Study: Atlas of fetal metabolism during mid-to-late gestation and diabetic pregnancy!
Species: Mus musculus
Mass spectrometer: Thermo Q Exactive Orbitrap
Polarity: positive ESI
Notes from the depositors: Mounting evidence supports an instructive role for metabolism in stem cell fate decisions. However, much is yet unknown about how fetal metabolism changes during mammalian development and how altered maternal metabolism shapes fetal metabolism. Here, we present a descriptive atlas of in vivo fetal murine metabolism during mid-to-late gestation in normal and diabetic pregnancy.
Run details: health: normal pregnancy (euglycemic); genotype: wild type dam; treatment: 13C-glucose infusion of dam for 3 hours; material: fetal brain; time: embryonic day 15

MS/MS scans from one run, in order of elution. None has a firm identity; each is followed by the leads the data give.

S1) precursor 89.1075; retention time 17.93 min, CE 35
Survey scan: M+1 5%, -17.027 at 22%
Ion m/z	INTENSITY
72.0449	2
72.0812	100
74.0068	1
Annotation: Likely Putrescine, NCCCCN (C4H12N2, [M+H]+). Class: Organonitrogen compounds. A better scan would help confirm this. Confidence 0.85.
Chance of each structure for C4H12N2 [M+H]+: Putrescine, NCCCCN (0.85); something else (0.15)
Peak assignments: 72.0812: C4H10N+ (loss of NH3)

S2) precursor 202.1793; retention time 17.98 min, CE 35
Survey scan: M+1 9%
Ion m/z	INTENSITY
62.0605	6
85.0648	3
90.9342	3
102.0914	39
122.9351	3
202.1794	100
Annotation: [M+H]+ of C11H23NO2; best candidate, uncertain: 4-Hydroxy-1-(2-hydroxyethyl)-2,2,6,6-tetramethylpiperidine, CC1(C)CC(O)CC(C)(C)N1CCO. Confidence 0.65.
Chance of each structure for C11H23NO2 [M+H]+: 4-Hydroxy-1-(2-hydroxyethyl)-2,2,6,6-tetramethylpiperidine, CC1(C)CC(O)CC(C)(C)N1CCO (0.65); something else (0.35)
Peak assignments: 202.1794: precursor; 102.0914: C5H12NO+; 85.0648: C5H9O+; 62.0605: C2H8NO+

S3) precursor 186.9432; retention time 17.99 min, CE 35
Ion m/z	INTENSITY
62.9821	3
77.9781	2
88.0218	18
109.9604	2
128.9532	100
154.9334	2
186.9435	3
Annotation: Likely inorganic or metal-containing ion. Confidence 0.80. The spectrum may be mixed.

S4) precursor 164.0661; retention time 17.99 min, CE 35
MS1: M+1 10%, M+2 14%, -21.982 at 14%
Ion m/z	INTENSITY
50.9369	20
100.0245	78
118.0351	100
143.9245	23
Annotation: Likely magnesium adduct ion: MgC6H10N3O+. A better scan would help confirm this. Confidence 0.85.

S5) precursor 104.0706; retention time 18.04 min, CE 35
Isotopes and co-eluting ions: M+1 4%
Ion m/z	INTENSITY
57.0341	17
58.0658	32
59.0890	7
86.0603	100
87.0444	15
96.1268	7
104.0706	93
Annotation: [M+H]+ of C4H9NO2; best candidate, uncertain: 3-aminoisobutanoic acid, CC(CN)C(=O)O. Confidence 0.62.
Chance of each structure for C4H9NO2 [M+H]+: 3-aminoisobutanoic acid, CC(CN)C(=O)O (0.62); something else (0.38)
Peak assignments: 104.0706: precursor; 87.0444: C4H7O2+ (loss of NH3); 86.0603: C4H8NO+ (loss of H2O); 58.0658: C3H8N+ (loss of CH2O2); 57.0341: C3H5O+ (loss of CH5NO)

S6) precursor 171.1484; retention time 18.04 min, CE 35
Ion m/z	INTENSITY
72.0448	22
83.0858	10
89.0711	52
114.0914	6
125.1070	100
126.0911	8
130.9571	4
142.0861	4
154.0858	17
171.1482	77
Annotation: Ion C9H19N2O+, likely [M+H]+ of C9H18N2O; structure open. Confidence 0.80. The spectrum may be mixed.
Peak assignments: 171.1482: precursor; 126.0911: C7H12NO+ (loss of C2H7N); 125.1070: C7H13N2+ (loss of C2H6O); 114.0914: C6H12NO+ (loss of C3H7N); 89.0711: C3H9N2O+ (loss of C6H10); 83.0858: C6H11+ (loss of C3H8N2O); 72.0448: C3H6NO+ (loss of C6H13N)

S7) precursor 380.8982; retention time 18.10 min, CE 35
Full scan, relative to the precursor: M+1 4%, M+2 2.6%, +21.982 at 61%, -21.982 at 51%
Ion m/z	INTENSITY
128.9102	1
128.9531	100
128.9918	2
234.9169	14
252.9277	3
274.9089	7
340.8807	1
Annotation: Likely inorganic or metal-containing ion. Confidence 0.80.

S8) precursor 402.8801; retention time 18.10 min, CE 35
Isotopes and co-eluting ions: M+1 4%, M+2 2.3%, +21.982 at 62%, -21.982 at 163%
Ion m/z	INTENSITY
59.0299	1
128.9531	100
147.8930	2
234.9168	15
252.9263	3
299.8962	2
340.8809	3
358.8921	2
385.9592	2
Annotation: Likely inorganic or metal-containing ion. Confidence 0.80.

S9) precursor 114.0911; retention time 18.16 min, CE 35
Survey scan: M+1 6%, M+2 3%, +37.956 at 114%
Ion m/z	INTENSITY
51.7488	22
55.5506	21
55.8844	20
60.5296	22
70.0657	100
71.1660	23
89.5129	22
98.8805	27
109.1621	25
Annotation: The ion is C6H12NO+. A better scan would help confirm this. Much of the strong signal is not assigned to this ion.

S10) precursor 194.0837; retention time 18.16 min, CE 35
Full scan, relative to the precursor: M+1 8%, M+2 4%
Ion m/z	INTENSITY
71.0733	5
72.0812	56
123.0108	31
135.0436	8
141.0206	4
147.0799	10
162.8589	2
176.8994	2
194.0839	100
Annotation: Best ion formula, uncertain: C7H16NO3S+. Confidence 0.77.
Peak assignments: 194.0839: precursor; 123.0108: C3H7O3S+ (loss of C4H9N); 72.0812: C4H10N+

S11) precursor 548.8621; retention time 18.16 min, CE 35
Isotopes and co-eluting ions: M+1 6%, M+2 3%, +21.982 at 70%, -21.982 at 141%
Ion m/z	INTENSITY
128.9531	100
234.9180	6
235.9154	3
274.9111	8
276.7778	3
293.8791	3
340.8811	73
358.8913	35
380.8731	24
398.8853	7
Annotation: Likely inorganic or metal-containing ion. Confidence 0.80.

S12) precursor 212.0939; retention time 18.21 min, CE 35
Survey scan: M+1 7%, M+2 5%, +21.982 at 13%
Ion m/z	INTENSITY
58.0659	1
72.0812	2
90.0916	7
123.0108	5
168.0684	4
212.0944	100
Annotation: The ion is C7H18NO4S+. Class: Organic sulfonic acids and derivatives. Confidence 1.00.
Chance of each structure for C7H17NO4S [M+H]+: C[N+](C)(CCO)CCCS(=O)(=O)[O-] (0.30); something else (0.70)
Peak assignments: 212.0944: precursor; 168.0684: C5H14NO3S+ (loss of C2H4O); 123.0108: C3H7O3S+ (loss of C4H11NO); 90.0916: C4H12NO+; 72.0812: C4H10N+; 58.0659: C3H8N+

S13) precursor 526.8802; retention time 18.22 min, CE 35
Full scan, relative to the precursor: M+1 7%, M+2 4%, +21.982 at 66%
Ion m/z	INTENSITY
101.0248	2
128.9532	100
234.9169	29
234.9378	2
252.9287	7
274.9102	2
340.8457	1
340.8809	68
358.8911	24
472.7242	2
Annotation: Likely inorganic or metal-containing ion. Confidence 0.80.

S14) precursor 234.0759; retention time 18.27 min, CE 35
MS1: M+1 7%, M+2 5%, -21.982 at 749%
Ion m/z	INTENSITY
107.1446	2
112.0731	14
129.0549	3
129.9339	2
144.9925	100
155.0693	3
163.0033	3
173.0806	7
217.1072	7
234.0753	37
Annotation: [M+Na]+ of C7H17NO4S; best candidate, uncertain: C[N+](C)(CCO)CCCS(=O)(=O)[O-]. Class: Organic sulfonic acids and derivatives. Confidence 0.59.
Chance of each structure for C7H17NO4S [M+Na]+: C[N+](C)(CCO)CCCS(=O)(=O)[O-] (0.59); something else (0.41)
Peak assignments: 234.0753: precursor; 144.9925: C3H6NaO3S+ (loss of C4H11NO); 112.0731: C4H11NNaO+

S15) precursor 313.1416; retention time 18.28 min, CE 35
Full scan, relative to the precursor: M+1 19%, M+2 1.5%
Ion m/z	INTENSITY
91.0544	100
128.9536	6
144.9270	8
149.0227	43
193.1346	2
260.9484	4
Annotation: [M+H]+ of C19H20O4; probably Benzyl butyl phthalate, CCCCOC(=O)c1ccccc1C(=O)OCc1ccccc1 or a near isomer. Class: Benzene and substituted derivatives. Confidence 0.85.
Chance of each structure for C19H20O4 [M+H]+: Benzyl butyl phthalate, CCCCOC(=O)c1ccccc1C(=O)OCc1ccccc1 (0.85); something else (0.15)
Peak assignments: 149.0227: C8H5O3+; 91.0544: C7H7+

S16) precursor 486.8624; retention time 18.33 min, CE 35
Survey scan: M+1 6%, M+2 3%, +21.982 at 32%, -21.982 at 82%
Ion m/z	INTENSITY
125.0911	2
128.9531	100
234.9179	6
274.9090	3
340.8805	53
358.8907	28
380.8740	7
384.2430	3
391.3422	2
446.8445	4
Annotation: Likely inorganic or metal-containing ion. Confidence 0.80.

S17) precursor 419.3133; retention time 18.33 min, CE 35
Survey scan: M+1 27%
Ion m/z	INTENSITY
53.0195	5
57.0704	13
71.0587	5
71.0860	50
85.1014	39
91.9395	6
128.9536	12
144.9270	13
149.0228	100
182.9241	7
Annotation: Ion C26H43O4+, likely [M+H]+ of C26H42O4; structure open. Class: Benzene and substituted derivatives. Confidence 0.96.
Chance of each structure for C26H42O4 [M+H]+: Diisononyl phthalate, CC(C)CCCCCCOC(=O)c1ccccc1C(=O)OCCCCCCC(C)C (0.30); Bis(3,5,5-trimethylhexyl) phthalate, CC(CCOC(=O)c1ccccc1C(=O)OCCC(C)CC(C)(C)C)CC(C)(C)C (0.05); bis(2,4-dimethylheptyl) benzene-1,2-dicarboxylate, CCCC(C)CC(C)COC(=O)c1ccccc1C(=O)OCC(C)CC(C)CCC (0.03); something else (0.62)
Peak assignments: 149.0228: C8H5O3+; 85.1014: C6H13+; 71.0860: C5H11+; 57.0704: C4H9+

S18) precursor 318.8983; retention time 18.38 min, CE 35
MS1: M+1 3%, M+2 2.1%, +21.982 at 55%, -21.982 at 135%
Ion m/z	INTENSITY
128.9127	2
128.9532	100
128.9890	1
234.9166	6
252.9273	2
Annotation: Likely inorganic or metal-containing ion. Confidence 0.80.

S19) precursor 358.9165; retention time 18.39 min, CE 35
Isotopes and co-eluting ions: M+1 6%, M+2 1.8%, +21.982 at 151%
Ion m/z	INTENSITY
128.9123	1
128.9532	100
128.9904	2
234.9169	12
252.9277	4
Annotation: Likely inorganic or metal-containing ion. Confidence 0.80.

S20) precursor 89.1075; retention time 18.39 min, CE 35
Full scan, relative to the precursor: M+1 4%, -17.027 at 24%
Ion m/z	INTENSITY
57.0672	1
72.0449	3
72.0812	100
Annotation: Likely Putrescine, NCCCCN (C4H12N2, [M+H]+). Class: Organonitrogen compounds. A better scan would help confirm this. Confidence 0.85.
Chance of each structure for C4H12N2 [M+H]+: Putrescine, NCCCCN (0.85); something else (0.15)
Peak assignments: 72.0812: C4H10N+ (loss of NH3)

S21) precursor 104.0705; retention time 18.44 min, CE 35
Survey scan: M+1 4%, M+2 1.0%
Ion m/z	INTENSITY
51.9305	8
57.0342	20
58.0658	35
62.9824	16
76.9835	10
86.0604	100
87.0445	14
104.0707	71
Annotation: [M+H]+ of C4H9NO2; best candidate, uncertain: 3-aminoisobutanoic acid, CC(CN)C(=O)O. Confidence 0.61.
Chance of each structure for C4H9NO2 [M+H]+: 3-aminoisobutanoic acid, CC(CN)C(=O)O (0.61); something else (0.39)
Peak assignments: 104.0707: precursor; 87.0445: C4H7O2+ (loss of NH3); 86.0604: C4H8NO+ (loss of H2O); 58.0658: C3H8N+ (loss of CH2O2); 57.0342: C3H5O+ (loss of CH5NO)

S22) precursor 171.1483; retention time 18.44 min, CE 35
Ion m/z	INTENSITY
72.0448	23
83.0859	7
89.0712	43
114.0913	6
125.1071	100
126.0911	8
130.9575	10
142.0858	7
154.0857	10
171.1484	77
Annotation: Ion C9H19N2O+, likely [M+H]+ of C9H18N2O; structure open. Confidence 0.79. The spectrum may be mixed.
Peak assignments: 171.1484: precursor; 126.0911: C7H12NO+ (loss of C2H7N); 125.1071: C7H13N2+ (loss of C2H6O); 114.0913: C6H12NO+ (loss of C3H7N); 89.0712: C3H9N2O+ (loss of C6H10); 83.0859: C6H11+ (loss of C3H8N2O); 72.0448: C3H6NO+ (loss of C6H13N)

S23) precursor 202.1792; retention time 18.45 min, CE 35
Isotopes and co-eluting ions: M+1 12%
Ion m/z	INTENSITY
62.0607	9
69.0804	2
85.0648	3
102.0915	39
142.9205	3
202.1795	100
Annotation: Likely 4-Hydroxy-1-(2-hydroxyethyl)-2,2,6,6-tetramethylpiperidine, CC1(C)CC(O)CC(C)(C)N1CCO (C11H23NO2, [M+H]+). Class: Piperidines. Confidence 0.78.
Chance of each structure for C11H23NO2 [M+H]+: 4-Hydroxy-1-(2-hydroxyethyl)-2,2,6,6-tetramethylpiperidine, CC1(C)CC(O)CC(C)(C)N1CCO (0.78); 1-(2-hydroxyethyl)-2,2,5,6-tetramethylpiperidin-4-ol, CC1C(O)CC(C)(C)N(CCO)C1C (0.04); 1-(2-hydroxyethyl)-2,2,5,5-tetramethylpiperidin-4-ol, CC1(C)CN(CCO)C(C)(C)CC1O (0.04); something else (0.14)
Peak assignments: 202.1795: precursor; 102.0915: C5H12NO+; 85.0648: C5H9O+; 62.0607: C2H8NO+

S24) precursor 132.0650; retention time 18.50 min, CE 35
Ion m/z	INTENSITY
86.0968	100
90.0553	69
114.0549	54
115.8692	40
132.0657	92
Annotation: [M+H]+ of C5H9NO3; best candidate, uncertain: N-acetylalanine, CC(=O)NC(C)C(=O)O. The spectrum may be mixed.

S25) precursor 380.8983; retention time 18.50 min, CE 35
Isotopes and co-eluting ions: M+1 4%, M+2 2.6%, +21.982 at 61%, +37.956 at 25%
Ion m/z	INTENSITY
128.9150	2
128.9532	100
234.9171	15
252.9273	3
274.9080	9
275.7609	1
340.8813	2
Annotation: Likely inorganic or metal-containing ion. Confidence 0.80.

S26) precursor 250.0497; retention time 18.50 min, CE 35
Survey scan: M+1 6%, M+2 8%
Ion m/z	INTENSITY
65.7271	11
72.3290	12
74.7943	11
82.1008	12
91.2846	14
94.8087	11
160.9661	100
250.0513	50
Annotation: The ion is C7H17KNO4S+. Another ion of the same compound would help confirm this. Confidence 0.96.
Peak assignments: 250.0513: precursor; 160.9661: C3H6KO3S+ (loss of C4H11NO)

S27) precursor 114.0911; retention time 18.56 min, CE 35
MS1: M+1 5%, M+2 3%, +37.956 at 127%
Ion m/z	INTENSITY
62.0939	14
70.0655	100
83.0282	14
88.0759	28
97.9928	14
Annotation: Ion C6H12NO+, likely [M+H]+ of C6H11NO; structure open. Confidence 0.75.
Chance of each structure for C6H11NO [M+H]+: 2,4,5-trimethyl-2,5-dihydro-1,3-oxazole, CC1=NC(C)OC1C (0.26); something else (0.74)
Peak assignments: 88.0759: C4H10NO+ (loss of C2H2); 70.0655: C4H8N+ (loss of C2H4O)

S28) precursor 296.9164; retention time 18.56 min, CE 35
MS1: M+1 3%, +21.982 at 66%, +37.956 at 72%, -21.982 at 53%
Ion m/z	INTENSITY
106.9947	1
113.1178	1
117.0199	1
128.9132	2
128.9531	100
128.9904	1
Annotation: Likely inorganic or metal-containing ion. Confidence 0.80.

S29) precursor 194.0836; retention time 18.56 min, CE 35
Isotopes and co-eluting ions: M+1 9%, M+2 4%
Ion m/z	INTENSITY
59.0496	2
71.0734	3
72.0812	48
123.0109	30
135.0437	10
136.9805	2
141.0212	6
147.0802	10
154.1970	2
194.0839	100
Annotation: Best ion formula, uncertain: C7H16NO3S+. Confidence 0.77.
Peak assignments: 194.0839: precursor; 123.0109: C3H7O3S+ (loss of C4H9N); 72.0812: C4H10N+; 59.0496: C3H7O+

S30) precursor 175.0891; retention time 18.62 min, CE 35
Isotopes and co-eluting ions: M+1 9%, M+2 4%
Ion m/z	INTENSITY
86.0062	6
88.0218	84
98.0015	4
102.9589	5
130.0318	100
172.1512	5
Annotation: [M+H]+ of C7H14N2OS; best candidate, uncertain: N,N-dimethylmorpholine-4-carbothioamide, CN(C)C(=S)N1CCOCC1. Confidence 0.59.
Chance of each structure for C7H14N2OS [M+H]+: N,N-dimethylmorpholine-4-carbothioamide, CN(C)C(=S)N1CCOCC1 (0.59); something else (0.41)
Peak assignments: 130.0318: C5H8NOS+ (loss of C2H7N); 88.0218: C3H6NS+ (loss of C4H9NO); 86.0062: C3H4NS+ (loss of C4H11NO)
